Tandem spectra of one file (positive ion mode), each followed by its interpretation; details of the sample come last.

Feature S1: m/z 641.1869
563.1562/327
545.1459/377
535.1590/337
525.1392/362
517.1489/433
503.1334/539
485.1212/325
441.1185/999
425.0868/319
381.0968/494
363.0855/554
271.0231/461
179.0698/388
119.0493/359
Formula: undetermined. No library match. Observed at 3.8 min.

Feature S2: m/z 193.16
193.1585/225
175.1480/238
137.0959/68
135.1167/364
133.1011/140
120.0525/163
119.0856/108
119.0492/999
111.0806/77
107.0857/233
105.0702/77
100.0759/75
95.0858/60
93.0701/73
Small ions: 133.1011 C10H13+, 119.0856 C9H11+, 111.0806 C7H11O+, 107.0857 C8H11+, 105.0702 C8H9+, 95.0858 C7H11+, 93.0701 C7H9+. Formula: undetermined. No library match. Observed at 3.8 min.

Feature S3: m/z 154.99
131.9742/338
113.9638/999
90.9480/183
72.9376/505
Likely inorganic or metal-containing ion. Observed at 3.8 min.

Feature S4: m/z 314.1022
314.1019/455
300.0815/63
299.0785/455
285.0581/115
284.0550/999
Formula: undetermined. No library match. Observed at 3.8 min.

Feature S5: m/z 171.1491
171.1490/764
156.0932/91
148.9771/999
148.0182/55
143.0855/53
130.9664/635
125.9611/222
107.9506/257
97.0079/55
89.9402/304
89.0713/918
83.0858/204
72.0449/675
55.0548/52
Small ions: 89.0713 C3H9N2O+, 83.0858 C6H11+, 72.0449 C3H6NO+, 55.0548 C4H7+. Formula: undetermined. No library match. Observed at 3.8 min.

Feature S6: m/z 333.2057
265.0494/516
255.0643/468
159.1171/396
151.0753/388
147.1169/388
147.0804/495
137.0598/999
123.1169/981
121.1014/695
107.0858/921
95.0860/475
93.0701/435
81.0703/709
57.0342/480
Small ions: 159.1171 C12H15+, 147.1169 C11H15+, 123.1169 C9H15+, 107.0858 C8H11+, 95.0860 C7H11+, 93.0701 C7H9+, 81.0703 C6H9+, 57.0342 C3H5O+. Formula: undetermined. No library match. Observed at 3.8 min.

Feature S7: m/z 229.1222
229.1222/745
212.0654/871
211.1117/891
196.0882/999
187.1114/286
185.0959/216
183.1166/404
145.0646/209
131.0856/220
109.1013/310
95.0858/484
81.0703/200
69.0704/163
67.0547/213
Small ions: 131.0856 C10H11+, 109.1013 C8H13+, 95.0858 C7H11+, 81.0703 C6H9+, 69.0704 C5H9+, 67.0547 C5H7+. Formula: undetermined. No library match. Observed at 3.8 min.

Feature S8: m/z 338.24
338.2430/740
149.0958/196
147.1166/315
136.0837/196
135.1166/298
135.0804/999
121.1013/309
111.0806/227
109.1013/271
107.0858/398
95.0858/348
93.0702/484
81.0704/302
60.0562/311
Best ion formula, uncertain: C20H33O4+. The selected precursor is its M+1 isotope peak. Observed at 3.8 min.

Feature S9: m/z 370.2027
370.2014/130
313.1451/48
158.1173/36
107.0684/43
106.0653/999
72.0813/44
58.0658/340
Small ions: 106.0653 C7H8N+, 58.0658 C3H8N+. Formula: undetermined. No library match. Observed at 3.9 min.

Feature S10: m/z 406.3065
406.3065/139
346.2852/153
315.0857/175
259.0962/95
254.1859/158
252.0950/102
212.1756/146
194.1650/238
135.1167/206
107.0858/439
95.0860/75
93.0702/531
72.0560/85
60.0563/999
Small ions: 107.0858 C8H11+, 95.0860 C7H11+, 93.0702 C7H9+. Formula: undetermined. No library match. Observed at 3.9 min.

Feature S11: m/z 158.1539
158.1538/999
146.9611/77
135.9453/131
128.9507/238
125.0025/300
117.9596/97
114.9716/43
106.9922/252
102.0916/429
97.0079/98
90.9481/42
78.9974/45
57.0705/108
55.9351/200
Small ions: 102.0916 C5H12NO+, 57.0705 C4H9+. Formula: undetermined. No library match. Observed at 3.9 min.

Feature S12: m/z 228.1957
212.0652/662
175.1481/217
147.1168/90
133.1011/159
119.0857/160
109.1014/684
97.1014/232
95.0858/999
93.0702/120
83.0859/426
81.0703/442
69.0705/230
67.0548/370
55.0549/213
Small ions: 109.1014 C8H13+, 97.1014 C7H13+, 95.0858 C7H11+, 83.0859 C6H11+, 81.0703 C6H9+, 69.0705 C5H9+, 67.0548 C5H7+, 55.0549 C4H7+. Formula: undetermined. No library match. Observed at 3.9 min.

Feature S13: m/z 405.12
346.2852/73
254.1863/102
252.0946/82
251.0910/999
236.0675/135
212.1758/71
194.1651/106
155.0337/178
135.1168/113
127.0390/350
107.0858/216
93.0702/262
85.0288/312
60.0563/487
Small ions: 127.0390 C6H7O3+, 107.0858 C8H11+, 93.0702 C7H9+, 85.0288 C4H5O2+. Formula: undetermined. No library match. Observed at 3.9 min.

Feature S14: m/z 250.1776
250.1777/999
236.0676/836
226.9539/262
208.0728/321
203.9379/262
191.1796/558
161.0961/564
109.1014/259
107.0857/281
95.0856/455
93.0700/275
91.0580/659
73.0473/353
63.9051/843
Small ions: 109.1014 C8H13+, 95.0856 C7H11+. Formula: undetermined. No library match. Observed at 3.9 min.

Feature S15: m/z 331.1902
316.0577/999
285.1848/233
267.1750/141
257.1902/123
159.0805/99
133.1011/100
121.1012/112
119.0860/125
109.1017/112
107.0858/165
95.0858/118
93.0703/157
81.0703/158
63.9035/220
Small ions: 133.1011 C10H13+, 119.0860 C9H11+, 109.1017 C8H13+, 107.0858 C8H11+, 95.0858 C7H11+, 93.0703 C7H9+, 81.0703 C6H9+. Formula: undetermined. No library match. Observed at 3.9 min.

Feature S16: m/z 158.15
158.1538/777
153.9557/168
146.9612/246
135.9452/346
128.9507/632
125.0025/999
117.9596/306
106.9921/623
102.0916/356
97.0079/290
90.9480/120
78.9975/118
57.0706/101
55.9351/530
Formula: undetermined. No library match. Observed at 3.9 min.

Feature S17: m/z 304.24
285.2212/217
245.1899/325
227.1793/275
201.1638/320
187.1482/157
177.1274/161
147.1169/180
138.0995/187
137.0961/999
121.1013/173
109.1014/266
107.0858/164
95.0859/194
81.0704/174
Small ions: 147.1169 C11H15+, 137.0961 C9H13O+, 109.1014 C8H13+, 107.0858 C8H11+, 95.0859 C7H11+, 81.0704 C6H9+. Formula: undetermined. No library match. Observed at 3.9 min.

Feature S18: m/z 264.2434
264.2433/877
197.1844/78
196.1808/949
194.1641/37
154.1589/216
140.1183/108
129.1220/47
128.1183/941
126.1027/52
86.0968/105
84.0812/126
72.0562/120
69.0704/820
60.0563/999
Small ions: 154.1589 C10H20N+, 140.1183 C7H14N3+, 128.1183 C6H14N3+, 126.1027 C6H12N3+, 86.0968 C5H12N+, 84.0812 C5H10N+, 69.0704 C5H9+. Formula: undetermined. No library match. Observed at 4.0 min.

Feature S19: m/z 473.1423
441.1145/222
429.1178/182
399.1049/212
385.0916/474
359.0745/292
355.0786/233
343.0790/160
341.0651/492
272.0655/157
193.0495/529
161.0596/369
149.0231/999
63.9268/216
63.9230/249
Formula: undetermined. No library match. Observed at 4.0 min.

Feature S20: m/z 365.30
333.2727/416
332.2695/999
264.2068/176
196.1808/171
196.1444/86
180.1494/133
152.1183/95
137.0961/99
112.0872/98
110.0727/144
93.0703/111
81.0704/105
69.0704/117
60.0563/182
Small ions: 152.1183 C8H14N3+, 137.0961 C9H13O+, 112.0872 C5H10N3+, 93.0703 C7H9+, 81.0704 C6H9+, 69.0704 C5H9+. Formula: undetermined. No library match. Observed at 4.1 min.

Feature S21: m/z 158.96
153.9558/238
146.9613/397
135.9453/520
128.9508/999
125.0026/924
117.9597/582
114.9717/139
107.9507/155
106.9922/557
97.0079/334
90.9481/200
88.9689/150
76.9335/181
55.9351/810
Likely inorganic or metal-containing ion. Observed at 4.1 min.

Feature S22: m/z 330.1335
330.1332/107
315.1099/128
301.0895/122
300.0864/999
Formula: undetermined. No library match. Observed at 4.1 min.

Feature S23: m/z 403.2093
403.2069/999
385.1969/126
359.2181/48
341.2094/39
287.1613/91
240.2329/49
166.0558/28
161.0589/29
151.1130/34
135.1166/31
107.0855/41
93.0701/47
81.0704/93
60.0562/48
Small ions: 107.0855 C8H11+, 93.0701 C7H9+, 81.0704 C6H9+. Formula: undetermined. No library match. Observed at 4.1 min.

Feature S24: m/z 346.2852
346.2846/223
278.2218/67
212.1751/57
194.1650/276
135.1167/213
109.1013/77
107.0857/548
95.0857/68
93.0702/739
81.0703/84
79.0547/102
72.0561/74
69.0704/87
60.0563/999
Small ions: 109.1013 C8H13+, 107.0857 C8H11+, 95.0857 C7H11+, 93.0702 C7H9+, 81.0703 C6H9+, 79.0547 C6H7+, 69.0704 C5H9+. Formula: undetermined. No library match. Observed at 4.1 min.

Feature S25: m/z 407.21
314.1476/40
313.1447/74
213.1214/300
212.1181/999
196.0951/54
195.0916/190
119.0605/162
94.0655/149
Small ions: 119.0605 C7H7N2+, 94.0655 C6H8N+. Formula: undetermined. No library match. Observed at 4.1 min.

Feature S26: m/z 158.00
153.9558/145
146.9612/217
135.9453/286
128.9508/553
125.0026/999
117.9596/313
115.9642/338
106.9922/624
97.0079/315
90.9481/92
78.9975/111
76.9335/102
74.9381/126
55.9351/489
Likely inorganic or metal-containing ion. Observed at 4.1 min.

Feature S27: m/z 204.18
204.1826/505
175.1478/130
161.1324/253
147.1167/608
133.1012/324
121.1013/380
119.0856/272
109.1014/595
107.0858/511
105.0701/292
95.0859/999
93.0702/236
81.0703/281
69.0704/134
Formula: undetermined. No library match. Observed at 4.2 min.

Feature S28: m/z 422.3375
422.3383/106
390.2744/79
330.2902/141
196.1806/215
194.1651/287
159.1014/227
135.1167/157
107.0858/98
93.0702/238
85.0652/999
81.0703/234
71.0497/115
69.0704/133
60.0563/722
Small ions: 107.0858 C8H11+, 93.0702 C7H9+, 85.0652 C5H9O+, 81.0703 C6H9+, 71.0497 C4H7O+, 69.0704 C5H9+. Formula: undetermined. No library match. Observed at 4.2 min.

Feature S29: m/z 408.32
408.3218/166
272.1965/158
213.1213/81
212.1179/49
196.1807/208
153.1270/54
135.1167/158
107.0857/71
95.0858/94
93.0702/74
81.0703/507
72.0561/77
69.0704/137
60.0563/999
Small ions: 107.0857 C8H11+, 95.0858 C7H11+, 93.0702 C7H9+, 81.0703 C6H9+, 69.0704 C5H9+. Formula: undetermined. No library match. Observed at 4.2 min.

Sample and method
Sample origin: Euphorbiaceae
Instrument: Q-Exactive Plus
Study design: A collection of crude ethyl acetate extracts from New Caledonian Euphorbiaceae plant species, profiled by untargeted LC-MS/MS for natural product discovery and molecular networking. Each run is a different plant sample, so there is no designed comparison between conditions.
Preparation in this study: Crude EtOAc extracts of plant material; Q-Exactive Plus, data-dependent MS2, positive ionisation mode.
Method: Q-Exactive Plus, ddMS2, positive mode
Extract: ethyl acetate
Setting: New Caledonia
Material: plant crude extract
Study: New Caledonian Euphorbiaceae part1
